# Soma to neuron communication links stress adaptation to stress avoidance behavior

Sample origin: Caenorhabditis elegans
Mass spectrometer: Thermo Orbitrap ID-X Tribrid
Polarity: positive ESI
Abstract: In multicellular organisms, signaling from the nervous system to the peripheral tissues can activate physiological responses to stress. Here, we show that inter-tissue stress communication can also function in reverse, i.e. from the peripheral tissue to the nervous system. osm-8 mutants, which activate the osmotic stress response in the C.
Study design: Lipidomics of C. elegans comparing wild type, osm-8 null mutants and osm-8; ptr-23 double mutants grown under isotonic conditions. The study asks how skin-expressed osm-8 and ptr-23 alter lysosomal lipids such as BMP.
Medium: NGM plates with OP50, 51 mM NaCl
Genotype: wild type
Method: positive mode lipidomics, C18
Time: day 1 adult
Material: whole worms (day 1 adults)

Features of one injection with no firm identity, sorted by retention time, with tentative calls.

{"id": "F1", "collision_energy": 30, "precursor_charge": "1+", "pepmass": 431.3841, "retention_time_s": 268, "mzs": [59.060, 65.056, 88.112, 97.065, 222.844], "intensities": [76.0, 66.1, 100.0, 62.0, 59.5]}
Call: Tentative composition C24H51N2O4+. (p = 0.51).
Assigned peaks: 97.065 C6H9O+; 88.112 C5H14N+; 59.060 C2H7N2+

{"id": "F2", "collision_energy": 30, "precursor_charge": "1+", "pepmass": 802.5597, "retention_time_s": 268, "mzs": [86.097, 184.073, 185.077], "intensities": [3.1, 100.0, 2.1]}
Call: Tentative composition C43H81NO10P+.
Assigned peaks: 184.073 C5H15NO4P+

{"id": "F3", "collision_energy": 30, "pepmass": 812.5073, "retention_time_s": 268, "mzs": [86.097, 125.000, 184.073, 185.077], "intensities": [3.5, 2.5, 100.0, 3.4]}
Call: Tentative composition C41H76NNaO11P+. Another ion of the same compound would help confirm this. (p = 0.65) The spectrum may be mixed.

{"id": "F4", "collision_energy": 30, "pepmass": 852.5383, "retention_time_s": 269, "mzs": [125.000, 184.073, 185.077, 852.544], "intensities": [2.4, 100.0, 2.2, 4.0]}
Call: Tentative composition C46H79NO11P+. Class: Glycerophospholipids. (p = 0.81).
Assigned peaks: 852.544 precursor; 184.073 C5H15NO4P+

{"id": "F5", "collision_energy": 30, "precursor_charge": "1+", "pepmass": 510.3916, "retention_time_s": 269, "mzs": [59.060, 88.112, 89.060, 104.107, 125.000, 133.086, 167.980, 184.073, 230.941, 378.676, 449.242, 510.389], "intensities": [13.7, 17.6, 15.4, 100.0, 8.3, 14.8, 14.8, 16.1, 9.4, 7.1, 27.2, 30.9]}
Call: Tentatively the lipid LPC O-18:0 (C26H56NO6P, [M+H]+). (p = 0.65) The spectrum may be mixed.
Assigned peaks: 510.389 precursor; 184.073 C5H15NO4P+; 125.000 C2H6O4P+; 104.107 C5H14NO+; 88.112 C5H14N+

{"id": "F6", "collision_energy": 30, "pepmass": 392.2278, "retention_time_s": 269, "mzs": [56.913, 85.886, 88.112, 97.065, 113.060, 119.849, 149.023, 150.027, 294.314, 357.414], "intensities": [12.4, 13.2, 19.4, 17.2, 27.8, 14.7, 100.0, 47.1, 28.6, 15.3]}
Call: Tentative composition C18H34NO8+. Another ion of the same compound would help confirm this. (p = 0.70) The spectrum may be mixed.
Assigned peaks: 149.023 C8H5O3+; 113.060 C6H9O2+; 97.065 C6H9O+; 88.112 C5H14N+

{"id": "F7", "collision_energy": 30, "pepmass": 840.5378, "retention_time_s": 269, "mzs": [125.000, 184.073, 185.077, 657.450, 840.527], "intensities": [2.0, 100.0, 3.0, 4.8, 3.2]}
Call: Tentative composition C45H79NO11P+. Another ion of the same compound would help confirm this. (p = 0.67) The spectrum may be mixed.
Assigned peaks: 840.527 precursor; 657.450 C43H61O5+ (loss of C2H18NO6P); 184.073 C5H15NO4P+

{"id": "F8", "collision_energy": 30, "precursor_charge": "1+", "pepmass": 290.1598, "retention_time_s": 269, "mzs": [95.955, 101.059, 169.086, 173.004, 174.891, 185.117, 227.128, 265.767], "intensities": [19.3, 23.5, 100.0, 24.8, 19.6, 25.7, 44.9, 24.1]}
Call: Tentative composition C13H24NO6+. (p = 0.71).
Structure candidates for C13H23NO6 [M+H]+, most likely first: diethyl 2-[(2S)-4-methyl-1-nitropentan-2-yl]propanedioate, CCOC(=O)C(C(=O)OCC)C(CC(C)C)C[N+](=O)[O-] 20%; none of these 80%
Assigned peaks: 227.128 C12H19O4+ (loss of CH5NO2); 185.117 C10H17O3+ (loss of C3H7NO3); 169.086 C9H13O3+ (loss of C4H11NO3); 101.059 C5H9O2+ (loss of C8H15NO4)

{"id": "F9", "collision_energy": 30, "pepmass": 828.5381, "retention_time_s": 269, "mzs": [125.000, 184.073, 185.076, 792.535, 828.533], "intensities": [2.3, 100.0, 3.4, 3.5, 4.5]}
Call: C44H79NO11P+; most likely C44H78NO11P as [M+H]+. No structure assigned. Class: Glycerophospholipids. (p = 0.75) The spectrum may be mixed.
Structure candidates for C44H78NO11P [M+H]+, most likely first: CCCCCC=CCC1C(=CC2OC2CCCC(=O)OC(COC(=O)CCCCCCCCCCCCCCC)COP(=O)([O-])OCC[N+](C)(C)C)C(=O)CC1O 41%; CCCCCCC=CCCCCCCCC(=O)OCC(COP(=O)([O-])OCC[N+](C)(C)C)OC(=O)CCCC=CCC1C(=O)CC(O)C1C=CC(O)CCCCC 3%; none of these 56%
Assigned peaks: 828.533 precursor; 184.073 C5H15NO4P+

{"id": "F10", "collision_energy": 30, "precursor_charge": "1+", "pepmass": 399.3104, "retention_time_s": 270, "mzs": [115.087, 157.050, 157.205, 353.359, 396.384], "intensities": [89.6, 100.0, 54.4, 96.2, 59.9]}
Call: Ion formula C23H43O5+; adduct and structure open. A better scan would help confirm this. Some main peaks are unassigned, so the spectrum may be mixed. The spectrum may be mixed.

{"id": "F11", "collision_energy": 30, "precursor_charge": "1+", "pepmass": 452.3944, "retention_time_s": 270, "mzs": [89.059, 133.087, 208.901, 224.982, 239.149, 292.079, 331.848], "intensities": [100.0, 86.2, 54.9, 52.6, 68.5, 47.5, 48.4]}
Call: Tentative composition C24H54NO6+. (p = 0.63) The spectrum may be mixed.
Structure candidates for C24H50O6 [M+NH4]+, most likely first: CCCCCCCCCCCCCCOCCOCCOCCOCCOCCO 26%; none of these 74%
Assigned peaks: 239.149 C10H23O6+

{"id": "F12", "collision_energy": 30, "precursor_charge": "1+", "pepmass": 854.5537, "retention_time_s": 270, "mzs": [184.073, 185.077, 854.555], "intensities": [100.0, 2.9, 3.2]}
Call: Tentative composition C46H81NO11P+. (p = 0.72).
Assigned peaks: 854.555 precursor; 184.073 C5H15NO4P+

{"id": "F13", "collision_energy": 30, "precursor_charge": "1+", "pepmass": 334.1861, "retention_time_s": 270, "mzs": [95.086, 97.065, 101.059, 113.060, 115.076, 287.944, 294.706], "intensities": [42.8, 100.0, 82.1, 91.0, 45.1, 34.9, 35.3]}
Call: Tentative composition C15H28NO7+. (p = 0.68).
Assigned peaks: 115.076 C6H11O2+; 113.060 C6H9O2+; 101.059 C5H9O2+; 97.065 C6H9O+; 95.086 C7H11+

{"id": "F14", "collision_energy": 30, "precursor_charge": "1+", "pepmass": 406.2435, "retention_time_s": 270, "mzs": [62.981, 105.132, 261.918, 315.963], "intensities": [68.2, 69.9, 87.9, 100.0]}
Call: Tentative composition C19H36NO8+. A better scan would help confirm this. Some main peaks are unassigned, so the spectrum may be mixed.

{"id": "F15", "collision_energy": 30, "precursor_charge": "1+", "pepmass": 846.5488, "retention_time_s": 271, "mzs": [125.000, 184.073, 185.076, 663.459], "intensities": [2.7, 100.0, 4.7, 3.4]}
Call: Tentative composition C44H81NO12P+. (p = 0.81).
Assigned peaks: 184.073 C5H15NO4P+

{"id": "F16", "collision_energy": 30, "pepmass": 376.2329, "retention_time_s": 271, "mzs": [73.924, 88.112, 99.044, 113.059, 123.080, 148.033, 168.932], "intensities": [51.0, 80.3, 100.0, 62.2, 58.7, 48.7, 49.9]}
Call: Tentative composition C18H34NO7+. A better scan would help confirm this. (p = 0.88).
Assigned peaks: 123.080 C8H11O+; 113.059 C6H9O2+; 99.044 C5H7O2+; 88.112 C5H14N+

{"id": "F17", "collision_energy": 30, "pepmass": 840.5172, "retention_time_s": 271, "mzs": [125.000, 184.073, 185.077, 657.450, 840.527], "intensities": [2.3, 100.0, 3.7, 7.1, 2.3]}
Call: Tentative composition C46H76NNaO9P+. Class: Glycerophospholipids. Another ion of the same compound would help confirm this. (p = 0.86).
Assigned peaks: 657.450 C43H61O5+ (loss of C3H15NNaO4P)

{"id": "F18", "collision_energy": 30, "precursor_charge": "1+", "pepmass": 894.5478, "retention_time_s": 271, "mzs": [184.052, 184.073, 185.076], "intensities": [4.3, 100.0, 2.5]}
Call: Tentative composition C48H81NO12P+. (p = 0.65).
Assigned peaks: 184.073 C5H15NO4P+

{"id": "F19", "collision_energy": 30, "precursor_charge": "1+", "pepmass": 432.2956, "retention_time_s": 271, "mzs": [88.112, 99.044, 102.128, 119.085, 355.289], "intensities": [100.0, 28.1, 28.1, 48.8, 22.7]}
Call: Tentative composition C22H42NO7+. A better scan would help confirm this. (p = 0.84) The spectrum may be mixed.
Assigned peaks: 119.085 C9H11+; 102.128 C6H16N+; 99.044 C5H7O2+; 88.112 C5H14N+

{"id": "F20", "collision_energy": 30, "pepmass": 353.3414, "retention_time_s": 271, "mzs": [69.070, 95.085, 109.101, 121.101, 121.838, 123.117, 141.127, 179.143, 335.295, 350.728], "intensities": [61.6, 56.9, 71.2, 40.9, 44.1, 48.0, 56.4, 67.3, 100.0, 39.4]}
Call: Tentative composition C23H45O2+. A better scan would help confirm this. (p = 0.88) The spectrum may be mixed.
Assigned peaks: 179.143 C12H19O+ (loss of C11H26O); 141.127 C9H17O+; 123.117 C9H15+; 121.101 C9H13+; 109.101 C8H13+; 95.085 C7H11+; 69.070 C5H9+

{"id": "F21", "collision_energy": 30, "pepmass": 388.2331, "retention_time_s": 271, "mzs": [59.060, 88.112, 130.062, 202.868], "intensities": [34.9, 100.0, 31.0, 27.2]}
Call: Tentative composition C19H34NO7+. Another ion of the same compound would help confirm this. (p = 0.50) The spectrum may be mixed.
Assigned peaks: 88.112 C5H14N+

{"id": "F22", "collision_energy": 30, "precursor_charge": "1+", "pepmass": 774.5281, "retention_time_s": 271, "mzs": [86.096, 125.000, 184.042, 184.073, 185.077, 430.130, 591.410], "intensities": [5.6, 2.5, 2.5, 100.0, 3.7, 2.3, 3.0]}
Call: Tentatively the lipid PS 35:2 (C41H76NO10P, [M+H]+). A better scan would help confirm this. (p = 0.67).
Assigned peaks: 184.073 C5H15NO4P+; 86.096 C5H12N+

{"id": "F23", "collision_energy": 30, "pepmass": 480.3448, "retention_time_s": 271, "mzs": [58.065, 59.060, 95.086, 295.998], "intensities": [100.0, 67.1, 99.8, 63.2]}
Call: Tentative composition C24H51NO6P+. A better scan would help confirm this. (p = 0.74) The spectrum may be mixed.
Assigned peaks: 95.086 C7H11+; 58.065 C3H8N+

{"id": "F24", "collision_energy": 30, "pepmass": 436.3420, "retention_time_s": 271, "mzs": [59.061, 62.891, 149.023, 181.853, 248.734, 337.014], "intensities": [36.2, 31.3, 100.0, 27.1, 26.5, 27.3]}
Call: Ion formula C26H46NO4+; adduct and structure open. A better scan would help confirm this. Some main peaks are unassigned, so the spectrum may be mixed. The spectrum may be mixed.

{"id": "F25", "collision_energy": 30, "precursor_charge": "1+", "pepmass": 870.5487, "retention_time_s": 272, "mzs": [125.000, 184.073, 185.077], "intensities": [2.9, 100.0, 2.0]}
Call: Tentative composition C46H81NO12P+. (p = 0.82).
Structure candidates for C46H81NO12P [M+H]+, most likely first: CCCCCC(O)C=CC1C(=O)CC(O)C1CCCCCCC(=O)OCC(COP(=O)(O)OCC[N+](C)(C)C)OC(=O)CCCCCCCCc1oc(CCC)c(C)c1C 6%; CCCCCC(O)C=CC1C(=O)CC(O)C1CCCCCCC(=O)OC(COC(=O)CCCCCCCCc1oc(CCC)c(C)c1C)COP(=O)(O)OCC[N+](C)(C)C 6%; none of these 88%
Assigned peaks: 184.073 C5H15NO4P+

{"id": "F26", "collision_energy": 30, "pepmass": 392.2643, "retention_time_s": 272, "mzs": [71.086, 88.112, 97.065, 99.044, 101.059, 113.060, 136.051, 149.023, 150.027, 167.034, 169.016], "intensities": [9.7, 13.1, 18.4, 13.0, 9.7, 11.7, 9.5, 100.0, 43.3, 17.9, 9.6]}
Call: Tentative composition C19H38NO7+. Another ion of the same compound would help confirm this. (p = 0.76) The spectrum may be mixed.
Assigned peaks: 167.034 C8H7O4+; 149.023 C8H5O3+; 113.060 C6H9O2+; 101.059 C5H9O2+; 99.044 C5H7O2+; 97.065 C6H9O+; 88.112 C5H14N+; 71.086 C5H11+

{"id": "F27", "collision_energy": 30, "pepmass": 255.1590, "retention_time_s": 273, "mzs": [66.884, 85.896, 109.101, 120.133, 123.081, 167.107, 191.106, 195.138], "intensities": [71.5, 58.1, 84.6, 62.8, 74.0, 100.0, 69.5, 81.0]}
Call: Tentative composition C14H23O4+. (p = 0.70) The spectrum may be mixed.
Structure candidates for C14H22O4 [M+H]+, most likely first: CCOC1CC2C(=O)CC(C)(C)CC12OC(C)=O 14%; none of these 86%
Assigned peaks: 195.138 C12H19O2+ (loss of C2H4O2); 191.106 C12H15O2+ (loss of C2H8O2); 167.107 C10H15O2+ (loss of C4H8O2); 109.101 C8H13+ (loss of C6H10O4)

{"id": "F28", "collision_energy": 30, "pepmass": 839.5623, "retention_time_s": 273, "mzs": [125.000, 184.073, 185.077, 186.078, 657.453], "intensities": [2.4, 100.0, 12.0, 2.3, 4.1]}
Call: [M]+ of C46H81NO10P; a weak lead is PC(MonoMe(11,3)/MonoMe(11,3)), CCCc1cc(C)c(CCCCCCCCCCC(=O)OCC(COP(=O)(O)OCC[N+](C)(C)C)OC(=O)CCCCCCCCCCc2oc(CCC)cc2C)o1 or something close to it. Class: Glycerophospholipids. The selected precursor is its M+1 isotope peak. (p = 0.51)

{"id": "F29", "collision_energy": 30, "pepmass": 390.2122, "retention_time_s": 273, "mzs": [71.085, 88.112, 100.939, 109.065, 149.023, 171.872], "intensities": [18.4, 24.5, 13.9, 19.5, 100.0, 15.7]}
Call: Low-mass fragments fit 149.023 C8H5O3+, 88.112 C5H14N+, 71.085 C5H11+. Possible markers: 149.023 (phthalate). No confident formula. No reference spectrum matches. The spectrum may be mixed.
